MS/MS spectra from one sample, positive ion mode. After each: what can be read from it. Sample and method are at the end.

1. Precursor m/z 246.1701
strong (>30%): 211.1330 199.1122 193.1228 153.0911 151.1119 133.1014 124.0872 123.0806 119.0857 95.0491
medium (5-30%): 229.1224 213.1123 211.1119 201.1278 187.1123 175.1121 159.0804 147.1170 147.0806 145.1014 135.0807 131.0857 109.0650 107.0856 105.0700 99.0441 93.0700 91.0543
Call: C12H24NO4+; most likely C12H20O4 as [M+NH4]+. No structure assigned. This scan alone may not settle the call. Retention 2.5 min.
Assigned peaks: 91.0543: C7H7+; 93.0700: C7H9+; 95.0491: C6H7O+; 99.0441: C5H7O2+; 105.0700: C8H9+; 107.0856: C8H11+; 109.0650: C7H9O+; 119.0857: C9H11+; 123.0806: C8H11O+; 131.0857: C10H11+; 133.1014: C10H13+; 135.0807: C9H11O+; 145.1014: C11H13+; 147.0806: C10H11O+ loss of C2H13NO3; 147.1170: C11H15+ loss of CH9NO4; 151.1119: C10H15O+ loss of C2H9NO3; 153.0911: C9H13O2+ loss of C3H11NO2; 175.1121: C12H15O+ loss of H9NO3; 193.1228: C12H17O2+ loss of 2 H2O + NH3; 211.1330: C12H19O3+ loss of H2O + NH3

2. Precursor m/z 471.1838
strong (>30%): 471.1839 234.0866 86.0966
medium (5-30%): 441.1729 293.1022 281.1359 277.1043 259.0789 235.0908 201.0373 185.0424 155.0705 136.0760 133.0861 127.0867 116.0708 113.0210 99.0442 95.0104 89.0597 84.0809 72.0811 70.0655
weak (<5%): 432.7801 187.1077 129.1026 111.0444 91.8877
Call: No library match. Ranked ion formulas (unconfirmed): C18H27N6O9+ (score 0.15, explains 96%). Losses from the precursor: CH2O to 441.1729. Fragments with one fitting formula: 155.0705 C8H11O3+, 136.0760 C8H10NO+, 133.0861 C6H13O3+, 129.1026 C6H13N2O+, 127.0867 C6H11N2O+, 116.0708 C5H10NO2+, 111.0444 C6H7O2+, 99.0442 C5H7O2+, 89.0597 C4H9O2+, 86.0966 C5H12N+, 84.0809 C5H10N+, 72.0811 C4H10N+, 70.0655 C4H8N+. Often a marker: 136.0760 (tyrosine immonium), 89.0597 (polyethylene glycol unit), 86.0966 (leucine or isoleucine immonium); isomers are possible. Retention 2.5 min.

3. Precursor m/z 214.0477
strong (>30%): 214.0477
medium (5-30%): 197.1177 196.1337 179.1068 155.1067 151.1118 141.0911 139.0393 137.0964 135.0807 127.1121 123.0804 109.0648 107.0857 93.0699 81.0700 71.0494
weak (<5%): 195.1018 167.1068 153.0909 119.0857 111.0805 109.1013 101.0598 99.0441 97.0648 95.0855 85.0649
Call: The ion is C10H9NNaO3+. This ion alone may not settle the call. Retention 2.4 min.

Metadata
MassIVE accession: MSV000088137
